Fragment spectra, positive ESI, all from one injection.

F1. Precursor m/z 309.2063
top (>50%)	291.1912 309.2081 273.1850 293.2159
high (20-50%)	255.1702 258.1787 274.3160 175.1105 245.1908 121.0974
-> Ion formula C18H29O4+; adduct and structure open. This scan alone may not settle the call. Much of the strong signal is not assigned to this ion. It comes off at 227 s.

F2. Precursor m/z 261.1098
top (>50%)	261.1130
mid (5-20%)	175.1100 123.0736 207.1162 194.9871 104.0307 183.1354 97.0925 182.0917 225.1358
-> Tentative composition C13H18NaO4+. This ion alone may not settle the call. It comes off at 183 s.

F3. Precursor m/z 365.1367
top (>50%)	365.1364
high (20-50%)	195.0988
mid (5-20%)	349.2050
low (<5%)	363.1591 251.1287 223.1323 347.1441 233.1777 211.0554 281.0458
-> Tentatively Di(propylene glycol) dibenzoate, CC(COCC(C)OC(=O)c1ccccc1)OC(=O)c1ccccc1 (C20H22O5, [M+Na]+). This ion alone may not settle the call. It comes off at 201 s.
Peak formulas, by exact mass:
  195.0988 = C9H16NaO3+ loss of C11H6O2
  251.1287 = C14H19O4+ loss of C6H3NaO
  365.1364 = C20H22NaO5+ (precursor)

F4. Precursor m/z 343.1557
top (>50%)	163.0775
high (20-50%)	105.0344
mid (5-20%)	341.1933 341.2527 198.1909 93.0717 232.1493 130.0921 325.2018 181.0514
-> Tentative composition C20H23O5+. Much of the strong signal is not assigned to this ion. It comes off at 207 s.

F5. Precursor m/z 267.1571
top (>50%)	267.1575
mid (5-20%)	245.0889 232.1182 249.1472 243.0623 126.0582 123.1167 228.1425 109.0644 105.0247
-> Tentative composition C15H23O4+. This scan alone may not settle the call. It comes off at 241 s.

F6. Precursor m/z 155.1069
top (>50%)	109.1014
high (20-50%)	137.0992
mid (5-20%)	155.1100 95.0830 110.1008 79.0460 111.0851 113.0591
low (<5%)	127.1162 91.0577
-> Likely formula C9H14O2 ([M+H]+, ion C9H15O2+). This scan alone may not settle the call. It comes off at 203 s.
Peak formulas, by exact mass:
  109.1014 = C8H13+ loss of CH2O2
  113.0591 = C6H9O2+ loss of C3H6
Ranked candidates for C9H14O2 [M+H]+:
  4-methyl-2-propan-2-yl-2,3-dihydropyran-6-one, CC1=CC(=O)OC(C(C)C)C1 34%
  2-nonen-4-olide, CCCCCC1C=CC(=O)O1 14%
  2-butan-2-yl-2,3-dihydropyran-6-one, CCC(C)C1CC=CC(=O)O1 3%
  2-butyl-3-methyl-2H-furan-5-one, CCCCC1OC(=O)C=C1C 3%
  2-(3-methylcyclohexen-1-yl)acetic acid, CC1C=C(CC(=O)O)CCC1 3%
  other 43%

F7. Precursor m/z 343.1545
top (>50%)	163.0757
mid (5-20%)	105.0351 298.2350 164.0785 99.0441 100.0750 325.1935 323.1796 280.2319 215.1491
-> Likely Di(propylene glycol) dibenzoate, CC(COCC(C)OC(=O)c1ccccc1)OC(=O)c1ccccc1 or a close isomer (C20H22O5, [M+H]+). It comes off at 211 s.
Peak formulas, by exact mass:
  99.0441 = C5H7O2+
  105.0351 = C7H5O+
  163.0757 = C10H11O2+ loss of C10H12O3
Ranked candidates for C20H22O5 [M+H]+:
  Di(propylene glycol) dibenzoate, CC(COCC(C)OC(=O)c1ccccc1)OC(=O)c1ccccc1 43%
  other 57%

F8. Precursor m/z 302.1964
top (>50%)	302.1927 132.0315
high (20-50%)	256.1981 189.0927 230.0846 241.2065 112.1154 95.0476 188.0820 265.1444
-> Ion formula C15H28NO5+; adduct and structure open. This scan alone may not settle the call. Much of the strong signal is not assigned to this ion. It comes off at 202 s.

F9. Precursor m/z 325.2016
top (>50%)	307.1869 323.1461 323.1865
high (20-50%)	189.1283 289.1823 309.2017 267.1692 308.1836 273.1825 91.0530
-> Tentative composition C18H29O5+. This scan alone may not settle the call. Much of the strong signal is not assigned to this ion. It comes off at 229 s.

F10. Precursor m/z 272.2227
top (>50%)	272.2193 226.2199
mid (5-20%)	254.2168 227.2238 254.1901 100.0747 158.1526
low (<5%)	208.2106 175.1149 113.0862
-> Likely formula C15H29NO3 ([M+H]+, ion C15H30NO3+). It comes off at 235 s.

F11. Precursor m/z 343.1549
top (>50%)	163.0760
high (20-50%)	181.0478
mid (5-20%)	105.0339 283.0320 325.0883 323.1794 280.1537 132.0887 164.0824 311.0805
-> Likely Di(propylene glycol) dibenzoate, CC(COCC(C)OC(=O)c1ccccc1)OC(=O)c1ccccc1 or a close isomer (C20H22O5, [M+H]+). It comes off at 195 s.
Peak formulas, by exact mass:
  105.0339 = C7H5O+
  163.0760 = C10H11O2+ loss of C10H12O3
  181.0478 = C9H9O4+ loss of C11H14O
Ranked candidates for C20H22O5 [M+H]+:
  Di(propylene glycol) dibenzoate, CC(COCC(C)OC(=O)c1ccccc1)OC(=O)c1ccccc1 50%
  3-(3-benzoyloxypropoxy)propyl benzoate, O=C(OCCCOCCCOC(=O)c1ccccc1)c1ccccc1 4%
  other 46%

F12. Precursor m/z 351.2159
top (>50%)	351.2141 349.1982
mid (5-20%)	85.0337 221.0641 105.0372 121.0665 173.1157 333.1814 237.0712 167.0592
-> Tentative composition C18H32NaO5+. This ion alone may not settle the call. It comes off at 212 s.

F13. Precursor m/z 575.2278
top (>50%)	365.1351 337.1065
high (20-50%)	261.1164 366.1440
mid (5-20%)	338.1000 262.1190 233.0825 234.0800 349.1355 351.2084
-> Likely formula C31H36O9 ([M+Na]+, ion C31H36NaO9+). This scan alone may not settle the call. It comes off at 228 s.
Peak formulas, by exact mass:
  233.0825 = C13H13O4+

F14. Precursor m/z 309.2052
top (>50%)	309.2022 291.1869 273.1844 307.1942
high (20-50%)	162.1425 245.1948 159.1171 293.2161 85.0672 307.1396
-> Precursor loses 2 H2O to 273.1844. It comes off at 226 s.

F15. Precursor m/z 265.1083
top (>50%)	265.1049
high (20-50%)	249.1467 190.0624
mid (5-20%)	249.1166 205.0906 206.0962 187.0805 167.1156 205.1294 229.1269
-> Tentative composition C14H17O5+. This scan alone may not settle the call. It comes off at 185 s.

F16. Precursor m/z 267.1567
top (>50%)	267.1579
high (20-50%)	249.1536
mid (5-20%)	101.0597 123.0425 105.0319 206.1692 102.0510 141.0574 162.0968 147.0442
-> Ion formula C15H23O4+; adduct and structure open. This scan alone may not settle the call. It comes off at 215 s.

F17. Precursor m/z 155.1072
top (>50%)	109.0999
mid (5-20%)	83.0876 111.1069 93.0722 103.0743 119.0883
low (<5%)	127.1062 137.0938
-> Likely formula C9H14O2 ([M+H]+, ion C9H15O2+). This scan alone may not settle the call. It comes off at 200 s.
Peak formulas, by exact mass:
  103.0743 = C5H11O2+ loss of C4H4
  109.0999 = C8H13+ loss of CH2O2
Ranked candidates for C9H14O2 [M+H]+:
  4-methyl-2-propan-2-yl-2,3-dihydropyran-6-one, CC1=CC(=O)OC(C(C)C)C1 34%
  2-nonen-4-olide, CCCCCC1C=CC(=O)O1 14%
  2-butan-2-yl-2,3-dihydropyran-6-one, CCC(C)C1CC=CC(=O)O1 3%
  2-butyl-3-methyl-2H-furan-5-one, CCCCC1OC(=O)C=C1C 3%
  2-(3-methylcyclohexen-1-yl)acetic acid, CC1C=C(CC(=O)O)CCC1 3%
  other 43%

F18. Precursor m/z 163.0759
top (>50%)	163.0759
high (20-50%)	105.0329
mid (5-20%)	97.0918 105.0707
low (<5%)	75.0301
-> Tentative composition C10H11O2+. It comes off at 223 s.
Peak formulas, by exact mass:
  105.0329 = C7H5O+ loss of C3H6O
  105.0707 = C8H9+ loss of C2H2O2
  163.0759 = C10H11O2+ (precursor)
Ranked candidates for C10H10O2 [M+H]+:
  Benzoylacetone, CC(=O)CC(=O)c1ccccc1 25%
  3-methyl-4H-chromen-5-ol, CC1=COc2cccc(O)c2C1 13%
  Allyl benzoate, C=CCOC(=O)c1ccccc1 7%
  other 55%

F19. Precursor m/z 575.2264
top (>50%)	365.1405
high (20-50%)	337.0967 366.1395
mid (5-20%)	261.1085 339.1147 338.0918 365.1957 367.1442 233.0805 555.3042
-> Likely formula C31H36O9 ([M+Na]+, ion C31H36NaO9+). This scan alone may not settle the call. It comes off at 219 s.
Peak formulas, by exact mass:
  261.1085 = C13H18NaO4+
  365.1405 = C22H21O5+

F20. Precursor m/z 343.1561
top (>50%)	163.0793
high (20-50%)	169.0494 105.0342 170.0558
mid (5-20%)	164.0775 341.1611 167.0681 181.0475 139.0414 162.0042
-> Tentative composition C20H23O5+. Much of the strong signal is not assigned to this ion. It comes off at 192 s.

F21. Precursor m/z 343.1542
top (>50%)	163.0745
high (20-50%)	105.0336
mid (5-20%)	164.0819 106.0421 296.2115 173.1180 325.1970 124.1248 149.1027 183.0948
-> Tentatively Di(propylene glycol) dibenzoate, CC(COCC(C)OC(=O)c1ccccc1)OC(=O)c1ccccc1 (C20H22O5, [M+H]+). It comes off at 204 s.
Peak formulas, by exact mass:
  105.0336 = C7H5O+
  163.0745 = C10H11O2+ loss of C10H12O3
  173.1180 = C9H17O3+ loss of C11H6O2
Ranked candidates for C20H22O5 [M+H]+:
  Di(propylene glycol) dibenzoate, CC(COCC(C)OC(=O)c1ccccc1)OC(=O)c1ccccc1 54%
  3-(3-benzoyloxypropoxy)propyl benzoate, O=C(OCCCOCCCOC(=O)c1ccccc1)c1ccccc1 7%
  2-(2-benzoyloxypropoxy)propyl benzoate, CC(COC(=O)c1ccccc1)OCC(C)OC(=O)c1ccccc1 7%
  other 32%

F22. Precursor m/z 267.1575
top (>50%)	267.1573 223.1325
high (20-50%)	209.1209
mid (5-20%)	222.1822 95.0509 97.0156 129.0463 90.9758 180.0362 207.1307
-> Tentative composition C15H23O4+. This scan alone may not settle the call. It comes off at 227 s.

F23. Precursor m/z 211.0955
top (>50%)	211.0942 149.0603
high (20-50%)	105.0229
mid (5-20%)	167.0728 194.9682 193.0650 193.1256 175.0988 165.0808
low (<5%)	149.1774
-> Ion formula C11H15O4+; adduct and structure open. This scan alone may not settle the call. It comes off at 188 s.

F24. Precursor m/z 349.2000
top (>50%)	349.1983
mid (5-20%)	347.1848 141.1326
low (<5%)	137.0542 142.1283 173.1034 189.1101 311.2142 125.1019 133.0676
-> Tentative composition C18H30NaO5+. This ion alone may not settle the call. It comes off at 260 s.

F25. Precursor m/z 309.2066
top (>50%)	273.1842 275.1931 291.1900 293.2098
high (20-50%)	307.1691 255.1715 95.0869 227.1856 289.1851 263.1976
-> Precursor loses 2 H2O to 273.1842. By mass alone: 95.0869 C7H11+. It comes off at 222 s.

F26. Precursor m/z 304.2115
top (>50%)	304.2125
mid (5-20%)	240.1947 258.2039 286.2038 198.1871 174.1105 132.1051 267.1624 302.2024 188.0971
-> Tentative composition C15H30NO5+. It comes off at 183 s.

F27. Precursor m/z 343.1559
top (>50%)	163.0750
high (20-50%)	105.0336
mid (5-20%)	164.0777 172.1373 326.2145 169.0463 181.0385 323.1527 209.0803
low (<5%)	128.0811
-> Likely Di(propylene glycol) dibenzoate, CC(COCC(C)OC(=O)c1ccccc1)OC(=O)c1ccccc1 or a close isomer (C20H22O5, [M+H]+). It comes off at 190 s.
Peak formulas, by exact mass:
  105.0336 = C7H5O+
  163.0750 = C10H11O2+ loss of C10H12O3
  209.0803 = C11H13O4+ loss of C9H10O
Ranked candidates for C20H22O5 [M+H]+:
  Di(propylene glycol) dibenzoate, CC(COCC(C)OC(=O)c1ccccc1)OC(=O)c1ccccc1 43%
  2-(2-benzoyloxypropoxy)propyl benzoate, CC(COC(=O)c1ccccc1)OCC(C)OC(=O)c1ccccc1 6%
  3-(3-benzoyloxypropoxy)propyl benzoate, O=C(OCCCOCCCOC(=O)c1ccccc1)c1ccccc1 4%
  other 47%

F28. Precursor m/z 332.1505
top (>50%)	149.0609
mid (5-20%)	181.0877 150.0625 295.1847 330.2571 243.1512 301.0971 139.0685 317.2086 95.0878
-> Ion formula C18H22NO5+; adduct and structure open. This scan alone may not settle the call. It comes off at 229 s.
Peak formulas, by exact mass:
  149.0609 = C9H9O2+ loss of C9H13NO3
  181.0877 = C10H13O3+ loss of C8H9NO2
Ranked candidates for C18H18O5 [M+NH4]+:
  Diethylene glycol dibenzoate, O=C(OCCOCCOC(=O)c1ccccc1)c1ccccc1 30%
  other 70%

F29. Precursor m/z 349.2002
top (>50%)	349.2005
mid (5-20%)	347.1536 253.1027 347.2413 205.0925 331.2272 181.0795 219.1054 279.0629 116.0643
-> Tentative composition C18H30NaO5+. This ion alone may not settle the call. It comes off at 234 s.

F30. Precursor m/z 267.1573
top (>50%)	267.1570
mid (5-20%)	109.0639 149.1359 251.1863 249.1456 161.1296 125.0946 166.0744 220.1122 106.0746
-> Tentative composition C15H23O4+. This scan alone may not settle the call. It comes off at 257 s.

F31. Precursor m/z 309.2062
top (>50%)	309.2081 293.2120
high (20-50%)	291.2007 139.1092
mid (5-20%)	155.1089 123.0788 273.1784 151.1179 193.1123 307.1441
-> Tentative composition C18H29O4+. It comes off at 258 s.

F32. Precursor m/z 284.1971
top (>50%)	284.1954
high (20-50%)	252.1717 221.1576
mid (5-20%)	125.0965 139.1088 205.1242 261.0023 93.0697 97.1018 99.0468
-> Precursor loses CH4O to 252.1717. By mass alone: 97.1018 C7H13+. It comes off at 193 s.

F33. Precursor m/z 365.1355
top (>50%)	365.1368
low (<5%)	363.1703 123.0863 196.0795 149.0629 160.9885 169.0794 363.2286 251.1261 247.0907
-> Ion formula C20H22NaO5+; adduct and structure open. This ion alone may not settle the call. It comes off at 205 s.

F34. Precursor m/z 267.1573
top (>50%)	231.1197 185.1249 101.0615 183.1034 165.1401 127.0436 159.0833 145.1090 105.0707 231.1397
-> By mass alone: 165.1401 C10H17N2+, 101.0615 C5H9O2+. It comes off at 226 s.

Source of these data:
Sample origin: Homo sapiens
Acquired on: maXis
Clinical group: deceased
Treatment: decomposition of donor body outdoors
Material: skin swab
Method: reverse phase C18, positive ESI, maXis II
Extract: 80% methanol
Study: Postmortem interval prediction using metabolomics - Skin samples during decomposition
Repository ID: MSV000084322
